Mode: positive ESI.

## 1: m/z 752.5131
89.059  13 C4H9O2+
117.091  2 C6H13O2+
119.084  2 C9H11+
121.064  4 C8H9O+
133.086  16 C6H13O3+
147.079  7 C10H11O+
159.112  2
165.090  4 C10H13O2+
171.066  3 C8H11O4+
177.113  7 C8H17O4+
199.093  2
209.126  2
211.128  3
231.174  2 C16H23O+
233.190  18 C16H25O+
259.204  3 C18H27O+
277.216  14 C18H29O2+
278.220  8
287.143  3 C21H19O+
321.236  2
331.169  3 C23H23O2+
523.289  2
581.368  4
625.384  2
685.378  3
735.486  8 C38H71O13+ (loss of NH3)
736.493  5
752.513  100 C38H74NO13+ (precursor)
-> [M+NH4]+ of C38H70O13; a weak lead is CC(C)(C)CC(C)(C)c1ccc(OCCOCCOCCOCCOCCOCCOCCOCCOCCOCCOCCOCCO)cc1 or something close to it. RT 13.8 min.
Structure candidates for C38H70O13 [M+NH4]+, most likely first: CC(C)(C)CC(C)(C)c1ccc(OCCOCCOCCOCCOCCOCCOCCOCCOCCOCCOCCOCCO)cc1 (0.46) | CCCCCCCCc1ccc(OCCOCCOCCOCCOCCOCCOCCOCCOCCOCCOCCOCCO)cc1 (0.12) | something else (0.42)

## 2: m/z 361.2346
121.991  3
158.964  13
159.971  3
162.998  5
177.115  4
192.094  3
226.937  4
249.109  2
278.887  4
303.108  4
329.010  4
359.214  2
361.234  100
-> Best ion formula, uncertain: C20H34NaO4+. This scan alone may not settle the call. RT 13.8 min.

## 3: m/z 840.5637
89.058  12 C4H9O2+
133.085  15 C6H13O3+
165.099  4
175.093  5
177.111  17 C8H17O4+
209.117  8 C12H17O3+
210.114  4 C11H16NO3+
215.095  6
233.190  14 C16H25O+
235.194  4
243.119  6
271.157  8
274.202  5 C14H28NO4+
277.213  12 C18H29O2+
278.222  5
279.224  6
321.244  4
507.284  5
523.277  4 C24H43O12+
669.419  30
670.421  15
671.437  7
713.447  7
714.462  5 C34H68NO14+ (loss of C8H14O)
823.554  10
824.537  5 C41H78NO15+ (loss of CH4)
837.610  6
840.571  100 C42H82NO15+ (precursor)
-> Ion formula C42H82NO15+; adduct and structure open. This scan alone may not settle the call. RT 13.9 min.

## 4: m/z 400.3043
89.058  17
90.060  4
95.056  5
121.065  25 C8H9O+
133.086  14
147.075  6
150.068  6
160.035  5
165.087  12
166.097  3
177.112  9
183.110  4
209.117  10 C12H17O3+ (loss of C10H25NO2)
226.941  5
233.191  11
247.203  5
271.153  100 C14H23O5+ (loss of C8H19N)
272.123  3
272.156  9
277.218  7
321.251  4
383.278  39 C22H39O5+ (loss of NH3)
384.276  20 C21H38NO5+ (loss of CH4)
400.306  21 C22H42NO5+ (precursor)
-> [M+NH4]+ of C22H38O5; best candidate, uncertain: Triton X-45(n=4), CC(C)(C)CC(C)(C)c1ccc(OCCOCCOCCOCCO)cc1. Class: Benzene and substituted derivatives. RT 13.9 min.
Structure candidates for C22H38O5 [M+NH4]+, most likely first: Triton X-45(n=4), CC(C)(C)CC(C)(C)c1ccc(OCCOCCOCCOCCO)cc1 (0.66) | CCCCCC(C)(C)c1ccc(OCCOCCOCCOCCO)cc1 (0.03) | something else (0.31)

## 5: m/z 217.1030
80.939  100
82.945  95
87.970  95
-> Likely inorganic or metal-containing ion. This scan alone may not settle the call. RT 14.0 min.

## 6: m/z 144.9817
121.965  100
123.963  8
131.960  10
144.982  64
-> Likely inorganic or metal-containing ion. RT 14.1 min.

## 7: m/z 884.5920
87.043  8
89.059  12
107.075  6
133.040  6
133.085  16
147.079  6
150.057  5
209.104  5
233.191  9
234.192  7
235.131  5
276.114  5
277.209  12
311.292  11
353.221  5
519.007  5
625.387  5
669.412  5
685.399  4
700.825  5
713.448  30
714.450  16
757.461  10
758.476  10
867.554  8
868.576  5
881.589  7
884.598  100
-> Small ions: 89.059 C4H9O2+, 87.043 C4H7O2+. Commonly read as 89.059 (polyethylene glycol unit), though other structures fit. No formula scored well. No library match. RT 14.1 min.

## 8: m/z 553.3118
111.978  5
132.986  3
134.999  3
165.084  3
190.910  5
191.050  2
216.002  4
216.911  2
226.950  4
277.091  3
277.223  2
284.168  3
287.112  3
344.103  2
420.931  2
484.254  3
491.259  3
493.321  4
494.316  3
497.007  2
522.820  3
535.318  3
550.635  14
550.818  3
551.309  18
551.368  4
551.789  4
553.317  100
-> Best ion formula, uncertain: C28H50KO8+. This ion alone may not settle the call. RT 14.1 min.

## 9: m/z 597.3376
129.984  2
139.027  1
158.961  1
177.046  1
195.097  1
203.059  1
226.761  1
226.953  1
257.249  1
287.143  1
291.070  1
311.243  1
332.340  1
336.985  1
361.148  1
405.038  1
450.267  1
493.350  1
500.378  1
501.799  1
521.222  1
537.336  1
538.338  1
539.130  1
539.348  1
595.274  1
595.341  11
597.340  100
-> Ion formula C30H54KO9+; adduct and structure open. This ion alone may not settle the call. RT 14.1 min.

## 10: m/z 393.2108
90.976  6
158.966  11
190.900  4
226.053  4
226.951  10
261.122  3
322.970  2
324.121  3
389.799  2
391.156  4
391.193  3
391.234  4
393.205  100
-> Best ion formula, uncertain: C16H34NaO9+. This ion alone may not settle the call. RT 14.1 min.

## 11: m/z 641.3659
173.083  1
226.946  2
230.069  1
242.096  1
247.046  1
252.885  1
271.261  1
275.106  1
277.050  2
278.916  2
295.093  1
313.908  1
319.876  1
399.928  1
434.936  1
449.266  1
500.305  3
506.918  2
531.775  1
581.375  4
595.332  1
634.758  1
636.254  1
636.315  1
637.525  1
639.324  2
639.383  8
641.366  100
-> Ion formula C32H58KO10+; adduct and structure open. This ion alone may not settle the call. RT 14.2 min.

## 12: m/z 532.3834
87.043  2
89.059  13
121.064  8 C8H9O+
133.085  16
147.080  3 C10H11O+
165.090  7 C10H13O2+
177.112  4
209.117  2 C12H17O3+
221.139  2
233.190  17 C16H25O+
277.216  14 C18H29O2+
278.217  2
321.241  2
403.231  9 C20H35O8+ (loss of C8H19N)
515.358  50 C28H51O8+ (loss of NH3)
516.358  10
517.364  2
532.383  100 C28H54NO8+ (precursor)
-> [M+NH4]+ of C28H50O8, probably CC(C)(C)CC(C)(C)c1ccc(OCCOCCOCCOCCOCCOCCOCCO)cc1. RT 14.2 min.
Structure candidates for C28H50O8 [M+NH4]+, most likely first: CC(C)(C)CC(C)(C)c1ccc(OCCOCCOCCOCCOCCOCCOCCO)cc1 (0.76) | CCCCCC(C)(C)c1ccc(OCCOCCOCCOCCOCCOCCOCCO)cc1 (0.04) | something else (0.20)

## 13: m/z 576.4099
89.059  4 C4H9O2+
121.065  4 C8H9O+
133.085  7 C6H13O3+
147.080  2 C10H11O+
165.090  3 C10H13O2+
177.112  3 C8H17O4+
221.138  1
233.190  6 C16H25O+
234.194  1
277.216  8 C18H29O2+
278.219  1
321.242  2
447.261  3 C22H39O9+ (loss of C8H19N)
559.384  26 C30H55O9+ (loss of NH3)
560.387  7
561.390  2
576.410  100 C30H58NO9+ (precursor)
-> [M+NH4]+ of C30H54O9, probably Anapoe-X-114, CC(C)(C)CC(C)(C)c1ccc(OCCOCCOCCOCCOCCOCCOCCOCCO)cc1. Class: Benzene and substituted derivatives. RT 14.2 min.
Structure candidates for C30H54O9 [M+NH4]+, most likely first: Anapoe-X-114, CC(C)(C)CC(C)(C)c1ccc(OCCOCCOCCOCCOCCOCCOCCOCCO)cc1 (0.75) | CCCCCCCCc1ccc(OCCOCCOCCOCCOCCOCCOCCOCCO)cc1 (0.04) | something else (0.21)

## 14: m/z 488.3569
89.059  14
121.065  13 C8H9O+
133.086  17
147.079  6 C10H11O+
165.090  16 C10H13O2+
166.093  4
177.110  4
209.117  5 C12H17O3+
233.190  13 C16H25O+
234.191  3
277.215  22
359.205  30 C18H31O7+ (loss of C8H19N)
360.204  3
471.332  84 C26H47O7+ (loss of NH3)
472.338  14
473.336  3
488.358  100 C26H50NO7+ (precursor)
-> [M+NH4]+ of C26H46O7, probably CC(C)(C)CC(C)(C)c1ccc(OCCOCCOCCOCCOCCOCCO)cc1. Class: Benzene and substituted derivatives. RT 14.2 min.
Structure candidates for C26H46O7 [M+NH4]+, most likely first: CC(C)(C)CC(C)(C)c1ccc(OCCOCCOCCOCCOCCOCCO)cc1 (0.76) | something else (0.24)

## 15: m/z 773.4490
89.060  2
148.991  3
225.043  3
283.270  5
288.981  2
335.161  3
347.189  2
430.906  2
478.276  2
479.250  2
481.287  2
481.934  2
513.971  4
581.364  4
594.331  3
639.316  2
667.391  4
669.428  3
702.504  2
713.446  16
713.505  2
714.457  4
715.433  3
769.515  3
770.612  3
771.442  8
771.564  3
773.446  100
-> Best ion formula, uncertain: C41H66NaO12+. This scan alone may not settle the call. RT 14.3 min.

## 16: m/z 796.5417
87.042  3
89.059  14 C4H9O2+
121.064  9 C8H9O+
131.070  3 C6H11O3+
133.085  24 C6H13O3+
163.076  3
163.115  4
165.088  4
177.107  3
231.181  2
233.189  15 C16H25O+
234.198  5
259.202  2
277.214  19 C18H29O2+
278.221  5
303.193  2 C19H27O3+
311.297  2
463.255  2 C22H39O10+
625.380  5 C30H57O13+ (loss of C10H21NO)
626.403  3 C30H60NO12+ (loss of C10H18O2)
669.420  3
713.456  3
729.402  2
779.464  4
779.513  11 C40H75O14+ (loss of NH3)
780.515  4
794.535  3
796.543  100
-> [M+NH4]+ of C40H74O14; a weak lead is Triton X-100.13, CC(C)(C)CC(C)(C)c1ccc(OCCOCCOCCOCCOCCOCCOCCOCCOCCOCCOCCOCCOCCO)cc1 or something close to it. RT 14.3 min.
Structure candidates for C40H74O14 [M+NH4]+, most likely first: Triton X-100.13, CC(C)(C)CC(C)(C)c1ccc(OCCOCCOCCOCCOCCOCCOCCOCCOCCOCCOCCOCCOCCO)cc1 (0.48) | CCCCCCCCc1ccc(OCCOCCOCCOCCOCCOCCOCCOCCOCCOCCOCCOCCOCCO)cc1 (0.11) | something else (0.41)

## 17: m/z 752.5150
87.042  2
89.058  23 C4H9O2+
121.065  7 C8H9O+
133.085  21 C6H13O3+
147.080  7 C10H11O+
149.090  2
163.110  3 C11H15O+
165.090  4 C10H13O2+
177.113  4
191.106  2 C12H15O2+
193.128  2
199.091  2
209.119  2
211.140  2
233.189  26 C16H25O+
234.197  5
239.152  2
243.114  2 C19H15+
248.208  2
259.201  2
277.216  24 C18H29O2+
278.223  4
419.215  3
581.373  2
735.485  11 C38H71O13+ (loss of NH3)
736.497  3
737.491  2
752.515  100
-> [M+NH4]+ of C38H70O13; a weak lead is CC(C)(C)CC(C)(C)c1ccc(OCCOCCOCCOCCOCCOCCOCCOCCOCCOCCOCCOCCO)cc1 or something close to it. RT 14.3 min.
Structure candidates for C38H70O13 [M+NH4]+, most likely first: CC(C)(C)CC(C)(C)c1ccc(OCCOCCOCCOCCOCCOCCOCCOCCOCCOCCOCCOCCO)cc1 (0.47) | CCCCCCCCc1ccc(OCCOCCOCCOCCOCCOCCOCCOCCOCCOCCOCCOCCO)cc1 (0.12) | something else (0.41)

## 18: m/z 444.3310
89.059  14
121.065  3
133.084  14
147.077  6
165.092  23 C10H13O2+
166.092  3
177.128  4
209.116  4 C12H17O3+
233.192  13
277.212  11
315.180  77 C16H27O6+ (loss of C8H19N)
316.183  3
427.305  100 C24H43O6+ (loss of NH3)
428.307  35
444.333  61 C24H46NO6+ (precursor)
-> [M+NH4]+ of C24H42O6, probably CC(C)(C)CC(C)(C)c1ccc(OCCOCCOCCOCCOCCO)cc1. Class: Benzene and substituted derivatives. RT 14.3 min.
Structure candidates for C24H42O6 [M+NH4]+, most likely first: CC(C)(C)CC(C)(C)c1ccc(OCCOCCOCCOCCOCCO)cc1 (0.74) | CCCCCC(C)(C)c1ccc(OCCOCCOCCOCCOCCO)cc1 (0.05) | something else (0.21)

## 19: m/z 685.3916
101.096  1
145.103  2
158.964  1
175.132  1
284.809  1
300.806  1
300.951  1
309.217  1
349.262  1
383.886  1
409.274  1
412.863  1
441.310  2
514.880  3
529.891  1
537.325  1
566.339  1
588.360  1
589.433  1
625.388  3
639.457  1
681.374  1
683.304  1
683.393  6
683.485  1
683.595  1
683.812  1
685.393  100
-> Ion formula C34H62KO11+; adduct and structure open. This ion alone may not settle the call. RT 14.4 min.

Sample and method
Species: Citrus sinensis
Acquired on: maXis 4G
Extract: ethanol (100%)
Material: leaf
Study: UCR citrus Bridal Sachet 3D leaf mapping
